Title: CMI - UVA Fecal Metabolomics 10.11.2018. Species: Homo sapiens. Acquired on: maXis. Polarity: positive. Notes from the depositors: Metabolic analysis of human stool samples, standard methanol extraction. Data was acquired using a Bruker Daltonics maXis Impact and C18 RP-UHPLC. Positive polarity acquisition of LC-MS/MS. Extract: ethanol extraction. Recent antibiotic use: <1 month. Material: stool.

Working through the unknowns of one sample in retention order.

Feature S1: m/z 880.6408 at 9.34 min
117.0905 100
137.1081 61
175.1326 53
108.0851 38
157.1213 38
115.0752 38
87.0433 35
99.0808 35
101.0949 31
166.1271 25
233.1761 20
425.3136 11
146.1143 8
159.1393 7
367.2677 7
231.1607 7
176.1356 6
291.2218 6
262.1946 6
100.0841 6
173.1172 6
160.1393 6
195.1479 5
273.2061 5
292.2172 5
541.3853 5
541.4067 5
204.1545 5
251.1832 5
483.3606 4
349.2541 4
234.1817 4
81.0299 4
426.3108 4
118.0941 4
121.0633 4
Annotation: Low-mass fragments fit 173.1172 C9H17O3+, 115.0752 C6H11O2+, 99.0808 C6H11O+, 87.0433 C4H7O2+.

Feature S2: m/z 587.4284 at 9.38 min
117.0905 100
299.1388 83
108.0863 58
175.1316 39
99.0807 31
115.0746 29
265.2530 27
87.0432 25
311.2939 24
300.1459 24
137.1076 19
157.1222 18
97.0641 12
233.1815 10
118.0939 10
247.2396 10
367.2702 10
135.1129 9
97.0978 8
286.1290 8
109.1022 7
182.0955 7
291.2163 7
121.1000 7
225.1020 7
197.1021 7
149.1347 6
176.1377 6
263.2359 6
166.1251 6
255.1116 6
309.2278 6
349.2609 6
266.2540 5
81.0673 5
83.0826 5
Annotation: Low-mass fragments fit 157.1222 C9H17O2+, 137.1076 C8H13N2+, 135.1129 C5H15N2O2+, 99.0807 C6H11O+.

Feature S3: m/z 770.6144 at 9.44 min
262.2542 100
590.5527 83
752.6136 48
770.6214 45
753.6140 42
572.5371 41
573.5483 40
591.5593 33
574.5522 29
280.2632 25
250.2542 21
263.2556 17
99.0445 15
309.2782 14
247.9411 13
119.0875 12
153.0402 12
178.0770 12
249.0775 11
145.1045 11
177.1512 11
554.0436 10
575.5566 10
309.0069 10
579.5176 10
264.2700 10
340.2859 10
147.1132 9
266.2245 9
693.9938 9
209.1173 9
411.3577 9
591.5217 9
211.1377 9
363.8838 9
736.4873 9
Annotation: Composition C44H84NO9+; not identified further.

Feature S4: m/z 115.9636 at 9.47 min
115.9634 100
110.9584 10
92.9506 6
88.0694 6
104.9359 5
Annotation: Reads as inorganic or metal-containing ion.

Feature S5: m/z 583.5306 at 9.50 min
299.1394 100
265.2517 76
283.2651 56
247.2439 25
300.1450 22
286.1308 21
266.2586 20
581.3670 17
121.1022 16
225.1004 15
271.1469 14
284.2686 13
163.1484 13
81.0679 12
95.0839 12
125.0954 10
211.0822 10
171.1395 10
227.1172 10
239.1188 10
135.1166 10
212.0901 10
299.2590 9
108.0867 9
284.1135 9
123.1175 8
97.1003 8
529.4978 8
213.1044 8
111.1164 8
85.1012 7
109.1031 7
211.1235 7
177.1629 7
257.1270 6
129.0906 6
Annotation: Ion formula probably C36H71O5+.

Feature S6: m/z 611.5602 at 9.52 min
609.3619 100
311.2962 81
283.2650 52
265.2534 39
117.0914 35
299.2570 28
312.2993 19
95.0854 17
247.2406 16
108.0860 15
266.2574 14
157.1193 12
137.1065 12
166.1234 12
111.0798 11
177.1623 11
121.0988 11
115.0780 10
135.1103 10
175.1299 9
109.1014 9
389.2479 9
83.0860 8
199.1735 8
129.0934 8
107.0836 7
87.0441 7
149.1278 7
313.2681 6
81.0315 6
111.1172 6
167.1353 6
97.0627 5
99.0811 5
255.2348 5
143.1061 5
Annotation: Ion formula probably C38H75O5+.

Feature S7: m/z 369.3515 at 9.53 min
369.3507 100 C27H45+ (precursor)
147.1180 44
161.1326 40 C12H17+
135.1177 28 C10H15+
109.1008 25 C8H13+
95.0851 22 C7H11+
83.0858 18 C6H11+
81.0696 17 C6H9+
91.0538 15 C7H7+
149.1326 14 C11H17+
121.0993 13
123.1160 13 C9H15+
215.1788 12 C16H23+ (C11H22 lost)
119.0843 12
175.1484 10 C13H19+ (C14H26 lost)
93.0692 10 C7H9+
203.1784 9 C15H23+ (C12H22 lost)
285.0088 8
243.2103 7 C18H27+ (C9H18 lost)
216.1845 7
105.0706 7 C8H9+
163.1505 7
247.2438 7
217.1962 7
287.2767 6
204.1848 6
151.1541 6
107.0852 6 C8H11+
159.1170 5 C12H15+
79.0544 5 C6H7+
137.1300 5
273.2663 5
148.1165 5
259.2392 5
117.0678 5
201.1636 4 C15H21+ (C12H24 lost)
Annotation: Composition C27H45+; not identified further. Class: Steroids and steroid derivatives.

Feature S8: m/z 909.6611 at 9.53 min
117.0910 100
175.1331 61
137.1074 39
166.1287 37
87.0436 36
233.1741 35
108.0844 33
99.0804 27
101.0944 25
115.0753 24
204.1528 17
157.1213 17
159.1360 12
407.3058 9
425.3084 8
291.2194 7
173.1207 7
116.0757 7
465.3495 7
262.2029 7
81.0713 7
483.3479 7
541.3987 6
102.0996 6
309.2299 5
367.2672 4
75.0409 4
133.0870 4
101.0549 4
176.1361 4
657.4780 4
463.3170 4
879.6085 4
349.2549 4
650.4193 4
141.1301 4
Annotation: Low-mass fragments fit 137.1074 C8H13N2+, 117.0910 C6H13O2+, 115.0753 C6H11O2+, 99.0804 C6H11O+, 87.0436 C4H7O2+.

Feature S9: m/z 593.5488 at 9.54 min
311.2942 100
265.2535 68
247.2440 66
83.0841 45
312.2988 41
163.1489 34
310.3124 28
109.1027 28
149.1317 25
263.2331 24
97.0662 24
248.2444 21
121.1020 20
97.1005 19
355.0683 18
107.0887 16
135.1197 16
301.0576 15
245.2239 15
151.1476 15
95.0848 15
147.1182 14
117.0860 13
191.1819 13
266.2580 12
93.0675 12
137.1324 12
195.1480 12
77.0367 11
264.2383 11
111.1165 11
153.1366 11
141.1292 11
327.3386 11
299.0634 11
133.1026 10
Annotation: Ion formula probably C38H73O4+. This scan alone may not settle the call.

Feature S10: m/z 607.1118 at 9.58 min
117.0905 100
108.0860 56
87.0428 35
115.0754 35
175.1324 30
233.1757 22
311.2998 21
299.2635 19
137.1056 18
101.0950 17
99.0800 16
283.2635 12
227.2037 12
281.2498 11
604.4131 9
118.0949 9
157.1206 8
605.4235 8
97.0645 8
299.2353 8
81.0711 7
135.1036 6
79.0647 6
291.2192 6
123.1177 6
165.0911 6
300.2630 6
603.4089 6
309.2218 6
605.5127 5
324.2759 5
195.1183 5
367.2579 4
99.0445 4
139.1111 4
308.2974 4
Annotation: Low-mass fragments fit 165.0911 C10H13O2+, 115.0754 C6H11O2+, 97.0645 C6H9O+.

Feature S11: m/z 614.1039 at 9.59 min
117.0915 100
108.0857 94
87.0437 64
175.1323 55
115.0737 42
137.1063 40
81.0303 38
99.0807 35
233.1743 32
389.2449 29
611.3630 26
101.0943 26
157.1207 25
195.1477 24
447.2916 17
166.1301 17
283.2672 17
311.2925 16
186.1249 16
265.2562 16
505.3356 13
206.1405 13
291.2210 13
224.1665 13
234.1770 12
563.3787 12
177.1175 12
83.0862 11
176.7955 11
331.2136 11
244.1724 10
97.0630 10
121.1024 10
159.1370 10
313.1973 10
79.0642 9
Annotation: Low-mass fragments fit 117.0915 C6H13O2+, 99.0807 C6H11O+, 87.0437 C4H7O2+.

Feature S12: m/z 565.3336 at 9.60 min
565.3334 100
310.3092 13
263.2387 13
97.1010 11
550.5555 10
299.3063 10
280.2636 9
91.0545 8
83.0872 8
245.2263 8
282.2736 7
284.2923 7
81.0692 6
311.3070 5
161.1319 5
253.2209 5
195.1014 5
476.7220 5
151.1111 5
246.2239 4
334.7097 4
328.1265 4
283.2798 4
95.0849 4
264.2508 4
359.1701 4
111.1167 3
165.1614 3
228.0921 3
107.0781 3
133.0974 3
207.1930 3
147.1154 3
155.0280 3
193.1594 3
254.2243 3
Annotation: Low-mass fragments fit 161.1319 C12H17+, 133.0974 C5H13N2O2+, 111.1167 C8H15+, 97.1010 C7H13+, 95.0849 C7H11+, 91.0545 C7H7+, 81.0692 C6H9+. Often a marker: 91.0545 (benzyl or tropylium); isomers are possible.

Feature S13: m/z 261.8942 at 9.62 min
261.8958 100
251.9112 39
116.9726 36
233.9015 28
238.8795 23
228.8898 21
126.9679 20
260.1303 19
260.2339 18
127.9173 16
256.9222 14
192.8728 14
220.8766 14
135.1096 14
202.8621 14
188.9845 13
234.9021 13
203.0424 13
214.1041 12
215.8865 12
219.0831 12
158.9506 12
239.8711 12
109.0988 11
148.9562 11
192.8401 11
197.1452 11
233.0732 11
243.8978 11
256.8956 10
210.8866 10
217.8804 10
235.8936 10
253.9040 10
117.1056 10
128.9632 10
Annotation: Reads as inorganic or metal-containing ion.

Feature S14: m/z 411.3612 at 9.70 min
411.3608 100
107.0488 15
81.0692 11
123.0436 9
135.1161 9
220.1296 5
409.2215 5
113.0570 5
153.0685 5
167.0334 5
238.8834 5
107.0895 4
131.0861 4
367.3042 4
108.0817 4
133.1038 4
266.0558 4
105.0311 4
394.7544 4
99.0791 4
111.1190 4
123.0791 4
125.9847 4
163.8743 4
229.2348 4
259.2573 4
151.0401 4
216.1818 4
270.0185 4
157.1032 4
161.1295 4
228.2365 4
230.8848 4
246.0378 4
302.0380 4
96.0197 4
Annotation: Ion formula probably C29H47O+. This scan alone may not settle the call.

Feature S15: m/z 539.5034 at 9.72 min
265.2518 100 C18H33O+
257.2485 47
247.2428 28 C18H31+
109.1001 24 C8H13+
537.3442 22
85.1008 22 C6H13+
282.2802 20
95.0833 19
97.1005 19 C7H13+
81.0698 17 C6H9+
275.2573 17 C16H35O3+
299.3083 15
181.1582 15 C12H21O+
537.4536 13
283.2723 13
266.2568 13
177.1615 12
153.1287 12
239.2309 12
99.1162 12 C7H15+
258.2484 12
537.5322 12
121.1017 11 C9H13+
503.4741 11
281.2984 11
135.1130 10
125.0944 10
504.4802 9
185.1522 9
111.1160 8 C8H15+
137.1332 8 C10H17+
163.1471 7 C12H19+
213.1850 7 C13H25O2+
141.1631 7 C10H21+
153.1040 7
199.2056 7 C13H27O+
Annotation: Composition C34H67O4+; not identified further. This scan alone may not settle the call.

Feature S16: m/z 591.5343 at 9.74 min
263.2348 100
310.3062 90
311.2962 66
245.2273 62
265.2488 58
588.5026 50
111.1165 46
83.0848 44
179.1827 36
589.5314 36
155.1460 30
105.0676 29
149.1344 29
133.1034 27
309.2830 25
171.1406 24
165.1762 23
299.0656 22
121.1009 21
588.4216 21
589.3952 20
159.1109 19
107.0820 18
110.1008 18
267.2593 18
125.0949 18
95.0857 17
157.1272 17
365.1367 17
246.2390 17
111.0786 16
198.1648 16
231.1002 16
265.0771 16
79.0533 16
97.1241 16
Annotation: Ion formula probably C38H71O4+. Some main peaks are unassigned, so the spectrum may be mixed.
